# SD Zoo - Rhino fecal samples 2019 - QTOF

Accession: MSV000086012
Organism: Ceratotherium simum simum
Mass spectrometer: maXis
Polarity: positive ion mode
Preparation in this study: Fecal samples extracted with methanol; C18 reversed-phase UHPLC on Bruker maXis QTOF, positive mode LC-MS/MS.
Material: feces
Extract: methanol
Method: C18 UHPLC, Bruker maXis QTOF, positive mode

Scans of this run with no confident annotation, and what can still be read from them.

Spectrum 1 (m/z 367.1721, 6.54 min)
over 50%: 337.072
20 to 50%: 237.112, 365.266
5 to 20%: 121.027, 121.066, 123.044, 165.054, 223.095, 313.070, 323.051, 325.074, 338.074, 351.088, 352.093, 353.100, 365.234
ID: Best ion formula, uncertain: C17H28NaO7+. The call may need more than this one scan. Some main peaks are unassigned, so the spectrum may be mixed.

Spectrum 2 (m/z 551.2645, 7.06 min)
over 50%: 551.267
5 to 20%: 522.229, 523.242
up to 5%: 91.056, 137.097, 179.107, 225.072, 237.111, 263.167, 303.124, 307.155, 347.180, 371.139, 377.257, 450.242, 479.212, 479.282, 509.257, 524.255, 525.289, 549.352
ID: C33H35N4O4+; most likely C33H34N4O4 as [M+H]+. No structure assigned. Likely class: Tetrapyrroles and derivatives. A better scan would help confirm this.
Possible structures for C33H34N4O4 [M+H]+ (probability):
  CCCC1=C(C)c2cc3nc(cc4[nH]c(cc5[nH]c6c(c1n2)C(=O)OC(=O)c6c5C)C(CC)C4C)C(C(C)=O)=C3C (12%)
  CCC1=C(C)C2=NC1=CC1=NC3=C(C(=O)OC(=O)C3=C1C)C1=NC(=CC3=NC(=C2)C(CC)=C3C)C(C)C1CCCO (in silico) (3%)
  something else (85%)
Peak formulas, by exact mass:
  551.267 C33H35N4O4+ (precursor)
  524.255 C32H34N3O4+ (HCN lost)
  509.257 C31H33N4O3+ (C2H2O lost)
  479.282 C31H35N4O+ (C2O3 lost)
  479.212 C29H27N4O3+ (C4H8O lost)
  371.139 C23H19N2O3+
  347.180 C27H23+
  307.155 C18H19N4O+
  303.124 C18H15N4O+
  237.111 C13H17O4+
  179.107 C11H15O2+
  137.097 C9H13O+

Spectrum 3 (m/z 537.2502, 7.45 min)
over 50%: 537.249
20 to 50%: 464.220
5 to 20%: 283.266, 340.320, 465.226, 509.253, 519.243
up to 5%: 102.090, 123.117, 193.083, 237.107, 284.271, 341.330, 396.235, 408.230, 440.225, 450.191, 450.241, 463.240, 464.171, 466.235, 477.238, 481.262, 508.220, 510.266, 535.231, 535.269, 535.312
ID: C32H33N4O4+; most likely C32H32N4O4 as [M+H]+. No structure assigned. Likely class: Tetrapyrroles and derivatives.
Possible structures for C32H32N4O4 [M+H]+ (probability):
  C=Cc1c(C)c2cc3nc(cc4[nH]c(cc5nc(cc1[nH]2)C(C)=C5CC)c(C)c4C(=O)O)C(CCC(=O)O)=C3C (10%)
  CCC1=C(C)C2=CC3=NC(=CC4=NC(=CC5=NC(=CC1=N2)C(C)=C5)C(C)=C4CCC(=O)O)C(CCC(=O)O)=C3C (6%)
  something else (84%)
Peak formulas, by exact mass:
  537.249 C32H33N4O4+ (precursor)
  519.243 C32H31N4O3+ (H2O lost)
  509.253 C31H33N4O3+ (CO lost)
  508.220 C31H30N3O4+ (CH3N lost)
  481.262 C30H33N4O2+ (C2O2 lost)
  466.235 C31H32NO3+ (CHN3O lost)
  464.220 C31H30NO3+ (CH3N3O lost)
  463.240 C31H31N2O2+ (CH2N2O2 lost)
  440.225 C29H30NO3+ (C3H3N3O lost)
  396.235 C28H30NO+
  123.117 C9H15+

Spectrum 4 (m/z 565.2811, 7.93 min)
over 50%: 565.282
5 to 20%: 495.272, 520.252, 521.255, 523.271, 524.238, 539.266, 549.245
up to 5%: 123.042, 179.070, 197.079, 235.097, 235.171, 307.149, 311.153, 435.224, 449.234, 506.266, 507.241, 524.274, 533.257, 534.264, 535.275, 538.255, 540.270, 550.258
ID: Neutral losses: CH4O to 533.257, C2H2O to 523.271.

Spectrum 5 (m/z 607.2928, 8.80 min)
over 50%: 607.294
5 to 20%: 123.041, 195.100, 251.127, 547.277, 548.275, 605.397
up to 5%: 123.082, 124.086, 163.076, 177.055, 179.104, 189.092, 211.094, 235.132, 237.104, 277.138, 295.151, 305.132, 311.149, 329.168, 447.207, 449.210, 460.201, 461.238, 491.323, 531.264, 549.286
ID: Best ion formula, uncertain: C36H39N4O5+. A better scan would help confirm this.
Peak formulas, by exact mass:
  607.294 C36H39N4O5+ (precursor)
  549.286 C34H37N4O3+ (C2H2O2 lost)
  460.201 C30H26N3O2+
  447.207 C30H27N2O2+
  311.149 C17H19N4O2+
  305.132 C24H17+
  237.104 C15H13N2O+
  189.092 C12H13O2+
  179.104 C6H15N2O4+
  177.055 C10H9O3+
  163.076 C10H11O2+
  123.082 C8H11O+

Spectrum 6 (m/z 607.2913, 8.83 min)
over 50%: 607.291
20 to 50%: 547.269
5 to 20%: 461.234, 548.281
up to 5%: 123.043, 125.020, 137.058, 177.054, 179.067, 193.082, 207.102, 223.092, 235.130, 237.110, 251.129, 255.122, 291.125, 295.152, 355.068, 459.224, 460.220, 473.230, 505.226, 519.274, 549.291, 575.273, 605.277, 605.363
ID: Best ion formula, uncertain: C36H39N4O5+.
Peak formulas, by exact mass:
  607.291 C36H39N4O5+ (precursor)
  549.291 C34H37N4O3+ (C2H2O2 lost)
  547.269 C34H35N4O3+ (C2H4O2 lost)
  519.274 C33H35N4O2+ (C3H4O3 lost)
  505.226 C31H29N4O3+
  473.230 C30H33O5+
  461.234 C30H29N4O+
  291.125 C17H15N4O+
  235.130 C9H19N2O5+
  207.102 C12H15O3+
  193.082 C6H13N2O5+
  179.067 C5H11N2O5+
  177.054 C10H9O3+

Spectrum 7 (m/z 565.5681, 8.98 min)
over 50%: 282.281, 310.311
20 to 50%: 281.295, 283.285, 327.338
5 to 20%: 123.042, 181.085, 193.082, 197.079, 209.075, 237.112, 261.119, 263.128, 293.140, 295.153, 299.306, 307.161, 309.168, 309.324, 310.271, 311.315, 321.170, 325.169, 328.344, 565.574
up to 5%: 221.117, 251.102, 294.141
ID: C36H73N2O2+; most likely C36H72N2O2 as [M+H]+. No structure assigned. A better scan would help confirm this.
Possible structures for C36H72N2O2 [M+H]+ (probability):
  N-[2-(hexadecanoylamino)ethyl]octadecanamide, CCCCCCCCCCCCCCCCCC(=O)NCCNC(=O)CCCCCCCCCCCCCCC (15%)
  N-[4-(hexadecanoylamino)butyl]hexadecanamide, CCCCCCCCCCCCCCCC(=O)NCCCCNC(=O)CCCCCCCCCCCCCCC (7%)
  something else (78%)
Peak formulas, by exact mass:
  327.338 C20H43N2O+
  310.311 C20H40NO+
  299.306 C18H39N2O+
  282.281 C18H36NO+
  281.295 C18H37N2+

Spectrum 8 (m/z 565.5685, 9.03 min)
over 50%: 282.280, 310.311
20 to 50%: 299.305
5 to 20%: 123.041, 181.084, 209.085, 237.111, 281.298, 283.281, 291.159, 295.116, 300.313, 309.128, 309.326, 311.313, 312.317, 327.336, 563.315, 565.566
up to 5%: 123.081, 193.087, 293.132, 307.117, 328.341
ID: Likely N-[2-(hexadecanoylamino)ethyl]octadecanamide, CCCCCCCCCCCCCCCCCC(=O)NCCNC(=O)CCCCCCCCCCCCCCC or a close isomer (C36H72N2O2, [M+H]+).
Possible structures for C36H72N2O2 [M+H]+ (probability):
  N-[2-(hexadecanoylamino)ethyl]octadecanamide, CCCCCCCCCCCCCCCCCC(=O)NCCNC(=O)CCCCCCCCCCCCCCC (71%)
  something else (29%)
Peak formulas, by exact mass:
  565.566 C36H73N2O2+ (precursor)
  327.336 C20H43N2O+
  310.311 C20H40NO+
  309.326 C20H41N2+
  299.305 C18H39N2O+
  282.280 C18H36NO+
  123.081 C8H11O+

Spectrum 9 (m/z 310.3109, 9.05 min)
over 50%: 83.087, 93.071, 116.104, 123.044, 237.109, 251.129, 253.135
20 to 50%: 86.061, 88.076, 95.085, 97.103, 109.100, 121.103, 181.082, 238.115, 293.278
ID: The ion is C20H40NO+. A better scan would help confirm this. Some main peaks are unassigned, so the spectrum may be mixed.

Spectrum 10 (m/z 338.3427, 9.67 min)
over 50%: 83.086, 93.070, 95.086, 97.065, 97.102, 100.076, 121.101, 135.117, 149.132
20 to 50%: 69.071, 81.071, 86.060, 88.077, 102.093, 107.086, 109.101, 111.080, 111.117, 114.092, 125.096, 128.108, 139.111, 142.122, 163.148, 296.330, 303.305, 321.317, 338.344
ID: C22H44NO+; most likely C22H43NO as [M+H]+. No structure assigned. Likely class: Fatty Acyls.
Peak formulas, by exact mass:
  338.344 C22H44NO+ (precursor)
  321.317 C22H41O+ (NH3 lost)
  303.305 C22H39+ (H2O + NH3 lost)
  296.330 C20H42N+ (C2H2O lost)
  163.148 C12H19+
  149.132 C11H17+
  142.122 C8H16NO+
  139.111 C9H15O+
  135.117 C10H15+
  128.108 C7H14NO+
  125.096 C8H13O+
  121.101 C9H13+
  114.092 C6H12NO+
  111.117 C8H15+
  111.080 C7H11O+
  109.101 C8H13+
  107.086 C8H11+
  100.076 C5H10NO+
  97.102 C7H13+
  97.065 C6H9O+
  95.086 C7H11+
  93.070 C7H9+
  88.077 C4H10NO+
  86.060 C4H8NO+
  83.086 C6H11+
  81.071 C6H9+
  69.071 C5H9+

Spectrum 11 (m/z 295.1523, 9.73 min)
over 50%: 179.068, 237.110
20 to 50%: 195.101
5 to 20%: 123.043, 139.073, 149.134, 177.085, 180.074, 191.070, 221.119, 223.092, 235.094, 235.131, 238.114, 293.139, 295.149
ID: Best ion formula, uncertain: C14H24NaO5+.
Possible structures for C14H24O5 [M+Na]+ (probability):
  1,2-bis[(4S)-2,2-dimethyl-1,3-dioxolan-4-yl]but-3-en-2-ol, C=CC(O)(CC1COC(C)(C)O1)C1COC(C)(C)O1 (16%)
  something else (84%)
Peak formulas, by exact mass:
  295.149 C14H24NaO5+ (precursor)
  235.131 C12H20NaO3+ (C2H4O2 lost)
  235.094 C11H16NaO4+ (C3H8O lost)
  223.092 C10H16NaO4+ (C4H8O lost)
  221.119 C13H17O3+ (CH7NaO2 lost)
  179.068 C8H12NaO3+
  139.073 C6H12NaO2+

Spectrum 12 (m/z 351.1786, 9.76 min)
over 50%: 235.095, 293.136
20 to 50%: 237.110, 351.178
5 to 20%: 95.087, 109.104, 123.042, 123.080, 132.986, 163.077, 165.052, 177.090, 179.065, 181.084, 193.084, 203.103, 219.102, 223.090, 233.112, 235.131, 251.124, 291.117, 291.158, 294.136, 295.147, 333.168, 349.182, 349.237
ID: C17H28NaO6+; most likely C17H28O6 as [M+Na]+. No structure assigned.
Peak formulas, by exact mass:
  351.178 C17H28NaO6+ (precursor)
  333.168 C17H26NaO5+ (H2O lost)
  291.158 C15H24NaO4+ (C2H4O2 lost)
  251.124 C12H20NaO4+
  237.110 C11H18NaO4+
  235.095 C11H16NaO4+
  193.084 C9H14NaO3+
  181.084 C8H14NaO3+
  177.090 C9H14NaO2+
  165.052 C7H10NaO3+
  123.080 C8H11O+

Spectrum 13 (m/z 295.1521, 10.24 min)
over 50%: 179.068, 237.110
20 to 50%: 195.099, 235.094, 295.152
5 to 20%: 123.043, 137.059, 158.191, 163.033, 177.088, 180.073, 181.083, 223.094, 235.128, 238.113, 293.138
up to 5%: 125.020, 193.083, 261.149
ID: Best ion formula, uncertain: C14H24NaO5+.
Possible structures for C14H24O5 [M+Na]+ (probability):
  1,2-bis[(4S)-2,2-dimethyl-1,3-dioxolan-4-yl]but-3-en-2-ol, C=CC(O)(CC1COC(C)(C)O1)C1COC(C)(C)O1 (16%)
  something else (84%)
Peak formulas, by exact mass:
  295.152 C14H24NaO5+ (precursor)
  237.110 C11H18NaO4+ (C3H6O lost)
  235.094 C11H16NaO4+ (C3H8O lost)
  223.094 C10H16NaO4+ (C4H8O lost)
  195.099 C9H16NaO3+
  193.083 C9H14NaO3+
  181.083 C8H14NaO3+
  179.068 C8H12NaO3+
  177.088 C9H14NaO2+
  137.059 C8H9O2+
  125.020 C4H6NaO3+

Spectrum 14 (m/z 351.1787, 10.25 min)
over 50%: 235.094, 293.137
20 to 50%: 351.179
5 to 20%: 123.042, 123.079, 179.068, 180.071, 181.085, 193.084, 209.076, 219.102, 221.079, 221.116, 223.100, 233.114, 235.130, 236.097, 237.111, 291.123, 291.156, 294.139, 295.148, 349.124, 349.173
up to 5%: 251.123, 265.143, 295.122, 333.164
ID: C17H28NaO6+; most likely C17H28O6 as [M+Na]+. No structure assigned.
Peak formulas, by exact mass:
  291.156 C15H24NaO4+ (C2H4O2 lost)
  235.130 C12H20NaO3+
  235.094 C11H16NaO4+
  233.114 C12H18NaO3+
  221.079 C10H14NaO4+
  193.084 C9H14NaO3+
  181.085 C10H13O3+
  179.068 C8H12NaO3+
  123.079 C6H12NaO+

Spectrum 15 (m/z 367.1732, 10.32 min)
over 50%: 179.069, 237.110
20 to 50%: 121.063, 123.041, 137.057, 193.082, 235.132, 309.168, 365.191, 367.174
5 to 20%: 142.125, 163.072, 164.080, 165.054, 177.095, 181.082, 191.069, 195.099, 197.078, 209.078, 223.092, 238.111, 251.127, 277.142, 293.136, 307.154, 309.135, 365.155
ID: C17H28NaO7+; most likely C17H28O7 as [M+Na]+. No structure assigned.
Peak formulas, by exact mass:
  367.174 C17H28NaO7+ (precursor)
  237.110 C11H18NaO4+
  209.078 C9H14NaO4+
  197.078 C8H14NaO4+
  195.099 C9H16NaO3+
  193.082 C9H14NaO3+
  179.069 C8H12NaO3+
  163.072 C8H12NaO2+
  137.057 C6H10NaO2+
  121.063 C6H10NaO+
